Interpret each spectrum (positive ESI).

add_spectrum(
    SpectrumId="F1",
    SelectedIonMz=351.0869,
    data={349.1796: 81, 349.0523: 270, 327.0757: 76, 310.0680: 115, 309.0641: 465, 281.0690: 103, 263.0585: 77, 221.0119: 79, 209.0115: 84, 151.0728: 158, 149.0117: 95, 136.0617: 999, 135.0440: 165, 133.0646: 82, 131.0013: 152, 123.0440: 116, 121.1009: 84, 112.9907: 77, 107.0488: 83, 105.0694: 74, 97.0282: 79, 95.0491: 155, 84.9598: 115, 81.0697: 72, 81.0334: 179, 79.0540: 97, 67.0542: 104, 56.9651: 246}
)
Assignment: Likely metal adduct ion. tR 133 s.

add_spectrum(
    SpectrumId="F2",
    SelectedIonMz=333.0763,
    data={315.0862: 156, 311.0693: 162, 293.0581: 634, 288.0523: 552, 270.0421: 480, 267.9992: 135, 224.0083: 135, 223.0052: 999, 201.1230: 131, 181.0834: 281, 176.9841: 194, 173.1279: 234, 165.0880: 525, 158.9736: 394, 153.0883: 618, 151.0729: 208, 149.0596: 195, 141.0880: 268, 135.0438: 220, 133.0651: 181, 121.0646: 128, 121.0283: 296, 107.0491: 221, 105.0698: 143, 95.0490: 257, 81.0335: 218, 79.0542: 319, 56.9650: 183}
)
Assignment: Likely metal adduct ion. tR 133 s.

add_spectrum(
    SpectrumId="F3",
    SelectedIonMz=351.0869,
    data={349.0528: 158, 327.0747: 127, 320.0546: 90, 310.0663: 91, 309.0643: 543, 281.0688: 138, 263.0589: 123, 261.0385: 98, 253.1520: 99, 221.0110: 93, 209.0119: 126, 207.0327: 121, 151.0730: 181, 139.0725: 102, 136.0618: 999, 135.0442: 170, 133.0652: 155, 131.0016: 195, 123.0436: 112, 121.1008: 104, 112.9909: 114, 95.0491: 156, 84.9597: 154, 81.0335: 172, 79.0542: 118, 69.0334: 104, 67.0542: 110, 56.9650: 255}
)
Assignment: Likely metal adduct ion. tR 133 s.

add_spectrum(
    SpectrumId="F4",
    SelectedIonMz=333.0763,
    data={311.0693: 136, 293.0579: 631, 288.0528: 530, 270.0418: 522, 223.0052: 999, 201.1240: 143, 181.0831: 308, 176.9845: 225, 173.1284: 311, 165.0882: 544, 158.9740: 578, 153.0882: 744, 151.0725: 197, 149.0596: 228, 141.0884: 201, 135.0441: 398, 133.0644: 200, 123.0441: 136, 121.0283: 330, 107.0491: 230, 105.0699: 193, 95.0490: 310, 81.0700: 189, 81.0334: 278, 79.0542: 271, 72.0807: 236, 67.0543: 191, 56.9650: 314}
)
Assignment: Likely metal adduct ion. tR 133 s.

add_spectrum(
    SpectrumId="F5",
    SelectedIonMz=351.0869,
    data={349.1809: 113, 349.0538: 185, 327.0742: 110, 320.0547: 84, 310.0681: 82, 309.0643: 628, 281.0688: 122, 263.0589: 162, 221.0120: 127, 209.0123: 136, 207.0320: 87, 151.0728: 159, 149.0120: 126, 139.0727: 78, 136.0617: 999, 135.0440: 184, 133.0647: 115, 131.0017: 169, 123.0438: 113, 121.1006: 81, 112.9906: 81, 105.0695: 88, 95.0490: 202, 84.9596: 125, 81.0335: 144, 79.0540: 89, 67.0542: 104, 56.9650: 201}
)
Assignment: Likely metal adduct ion. tR 133 s.

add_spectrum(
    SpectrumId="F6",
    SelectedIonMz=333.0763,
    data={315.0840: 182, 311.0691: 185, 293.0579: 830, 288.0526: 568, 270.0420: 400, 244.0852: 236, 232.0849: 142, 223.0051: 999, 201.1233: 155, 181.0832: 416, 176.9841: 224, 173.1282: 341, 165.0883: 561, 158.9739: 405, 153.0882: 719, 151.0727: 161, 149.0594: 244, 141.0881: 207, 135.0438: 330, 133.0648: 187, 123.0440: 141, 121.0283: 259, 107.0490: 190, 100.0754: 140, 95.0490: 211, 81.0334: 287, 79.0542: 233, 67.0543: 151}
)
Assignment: Likely metal adduct ion. tR 134 s.

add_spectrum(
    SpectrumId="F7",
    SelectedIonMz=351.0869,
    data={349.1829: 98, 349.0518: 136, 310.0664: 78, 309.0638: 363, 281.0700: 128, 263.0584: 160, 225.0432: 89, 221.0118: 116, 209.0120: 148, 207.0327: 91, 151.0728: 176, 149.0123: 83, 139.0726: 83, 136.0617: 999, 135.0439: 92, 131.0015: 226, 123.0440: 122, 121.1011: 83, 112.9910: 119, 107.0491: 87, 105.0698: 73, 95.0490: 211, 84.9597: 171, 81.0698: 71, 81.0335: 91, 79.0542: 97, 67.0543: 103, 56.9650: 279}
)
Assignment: Likely metal adduct ion. tR 134 s.

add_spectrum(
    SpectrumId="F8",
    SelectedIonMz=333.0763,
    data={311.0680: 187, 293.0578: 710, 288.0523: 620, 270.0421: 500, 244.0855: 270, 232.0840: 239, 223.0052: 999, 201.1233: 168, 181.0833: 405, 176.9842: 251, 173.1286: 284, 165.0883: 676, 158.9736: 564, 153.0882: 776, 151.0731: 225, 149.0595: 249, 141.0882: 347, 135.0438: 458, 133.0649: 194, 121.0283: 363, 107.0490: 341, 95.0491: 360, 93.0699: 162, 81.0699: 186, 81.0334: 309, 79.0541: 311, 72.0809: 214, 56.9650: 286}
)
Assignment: Likely metal adduct ion. tR 134 s.

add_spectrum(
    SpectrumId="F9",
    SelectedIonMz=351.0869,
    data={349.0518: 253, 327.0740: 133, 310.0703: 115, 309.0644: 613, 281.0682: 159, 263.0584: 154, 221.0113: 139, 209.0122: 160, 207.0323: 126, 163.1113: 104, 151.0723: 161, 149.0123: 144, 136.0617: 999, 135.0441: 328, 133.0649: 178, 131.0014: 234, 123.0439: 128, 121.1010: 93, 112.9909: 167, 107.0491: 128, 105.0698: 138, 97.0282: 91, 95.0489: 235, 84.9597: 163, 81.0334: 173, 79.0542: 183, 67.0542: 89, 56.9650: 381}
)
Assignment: Likely metal adduct ion. tR 134 s.

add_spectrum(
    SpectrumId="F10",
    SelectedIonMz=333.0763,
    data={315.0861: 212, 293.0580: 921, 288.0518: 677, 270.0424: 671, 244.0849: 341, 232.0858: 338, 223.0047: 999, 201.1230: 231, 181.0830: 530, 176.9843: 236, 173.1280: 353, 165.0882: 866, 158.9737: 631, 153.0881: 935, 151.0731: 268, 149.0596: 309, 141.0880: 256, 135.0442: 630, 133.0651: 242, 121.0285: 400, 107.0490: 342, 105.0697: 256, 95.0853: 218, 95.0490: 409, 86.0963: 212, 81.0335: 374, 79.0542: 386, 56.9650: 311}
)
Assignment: Likely metal adduct ion. tR 134 s.

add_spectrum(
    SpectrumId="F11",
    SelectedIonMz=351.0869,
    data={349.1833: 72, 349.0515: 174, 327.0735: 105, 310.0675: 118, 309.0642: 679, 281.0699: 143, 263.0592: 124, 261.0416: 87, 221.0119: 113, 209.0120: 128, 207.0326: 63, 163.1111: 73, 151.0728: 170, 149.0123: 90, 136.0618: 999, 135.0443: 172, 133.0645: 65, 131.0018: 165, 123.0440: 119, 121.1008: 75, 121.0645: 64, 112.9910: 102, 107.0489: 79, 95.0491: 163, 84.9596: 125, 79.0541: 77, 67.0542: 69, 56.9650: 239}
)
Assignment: Likely metal adduct ion. tR 134 s.

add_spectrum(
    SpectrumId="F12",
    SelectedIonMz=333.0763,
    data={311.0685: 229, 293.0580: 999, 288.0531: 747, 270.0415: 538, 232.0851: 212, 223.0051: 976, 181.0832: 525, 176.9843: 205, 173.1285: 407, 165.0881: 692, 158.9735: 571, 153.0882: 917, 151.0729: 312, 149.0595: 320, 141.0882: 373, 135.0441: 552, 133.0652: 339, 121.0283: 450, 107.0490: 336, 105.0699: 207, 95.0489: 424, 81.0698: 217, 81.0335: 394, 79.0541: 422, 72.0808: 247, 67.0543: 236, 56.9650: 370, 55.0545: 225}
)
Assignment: Likely metal adduct ion. tR 134 s.

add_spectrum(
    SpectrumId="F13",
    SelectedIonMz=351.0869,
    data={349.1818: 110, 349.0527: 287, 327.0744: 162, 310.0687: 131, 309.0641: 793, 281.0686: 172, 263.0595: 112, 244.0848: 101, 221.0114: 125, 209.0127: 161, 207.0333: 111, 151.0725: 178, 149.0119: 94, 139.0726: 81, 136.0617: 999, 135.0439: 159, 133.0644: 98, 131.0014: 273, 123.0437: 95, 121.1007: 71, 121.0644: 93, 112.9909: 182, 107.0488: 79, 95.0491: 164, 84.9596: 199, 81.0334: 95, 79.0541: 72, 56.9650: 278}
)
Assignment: Likely metal adduct ion. tR 134 s.

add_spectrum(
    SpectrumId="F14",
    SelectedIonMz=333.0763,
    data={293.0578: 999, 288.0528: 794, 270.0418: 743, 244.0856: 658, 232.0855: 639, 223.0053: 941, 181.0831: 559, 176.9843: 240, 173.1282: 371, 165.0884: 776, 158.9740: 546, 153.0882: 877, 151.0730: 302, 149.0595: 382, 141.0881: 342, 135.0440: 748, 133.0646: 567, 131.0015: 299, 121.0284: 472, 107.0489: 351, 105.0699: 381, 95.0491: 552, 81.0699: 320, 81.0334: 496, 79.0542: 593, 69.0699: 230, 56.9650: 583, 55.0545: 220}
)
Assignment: Likely metal adduct ion. tR 134 s.

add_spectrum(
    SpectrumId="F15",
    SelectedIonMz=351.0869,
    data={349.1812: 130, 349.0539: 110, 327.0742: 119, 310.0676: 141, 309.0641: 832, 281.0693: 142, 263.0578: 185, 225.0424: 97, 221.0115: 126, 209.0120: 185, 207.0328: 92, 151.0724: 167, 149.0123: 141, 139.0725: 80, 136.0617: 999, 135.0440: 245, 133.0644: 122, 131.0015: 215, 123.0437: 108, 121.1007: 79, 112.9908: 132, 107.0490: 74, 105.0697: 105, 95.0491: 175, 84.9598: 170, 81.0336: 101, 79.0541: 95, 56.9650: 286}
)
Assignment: Likely metal adduct ion. tR 134 s.

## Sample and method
Acquired on: Q Exactive
Run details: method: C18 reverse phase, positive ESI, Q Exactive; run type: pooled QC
Dataset: Chemical and Genetic Fungal Diversity
Accession: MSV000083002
